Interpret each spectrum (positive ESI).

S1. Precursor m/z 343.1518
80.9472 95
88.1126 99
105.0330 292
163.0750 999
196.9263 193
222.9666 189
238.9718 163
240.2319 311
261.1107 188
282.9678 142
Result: [M+H]+ of C20H22O5; best candidate, uncertain: Di(propylene glycol) dibenzoate, CC(COCC(C)OC(=O)c1ccccc1)OC(=O)c1ccccc1. It comes off at 14.8 min.
Structure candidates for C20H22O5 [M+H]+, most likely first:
- Di(propylene glycol) dibenzoate, CC(COCC(C)OC(=O)c1ccccc1)OC(=O)c1ccccc1 (56%)
- 2-(2-benzoyloxypropoxy)propyl benzoate, CC(COC(=O)c1ccccc1)OCC(C)OC(=O)c1ccccc1 (7%)
- 3-(3-benzoyloxypropoxy)propyl benzoate, O=C(OCCCOCCCOC(=O)c1ccccc1)c1ccccc1 (5%)
- other (32%)
Peak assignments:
- 105.0330 C7H5O+
- 163.0750 C10H11O2+
- 261.1107 C15H17O4+ (C5H6O lost)

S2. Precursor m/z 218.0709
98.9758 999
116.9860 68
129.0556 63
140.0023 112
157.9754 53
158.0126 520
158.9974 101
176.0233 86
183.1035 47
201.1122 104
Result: Likely calcium adduct ion: CaC7H16NO4+. It comes off at 15.1 min.

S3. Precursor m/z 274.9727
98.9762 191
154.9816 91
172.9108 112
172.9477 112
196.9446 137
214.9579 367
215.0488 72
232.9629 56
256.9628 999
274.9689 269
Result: Reads as inorganic or metal-containing ion. It comes off at 18.5 min.

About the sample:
Species: Homo sapiens
Material: plasma
Clinical group: metabolic syndrome
Time: visit 3
Data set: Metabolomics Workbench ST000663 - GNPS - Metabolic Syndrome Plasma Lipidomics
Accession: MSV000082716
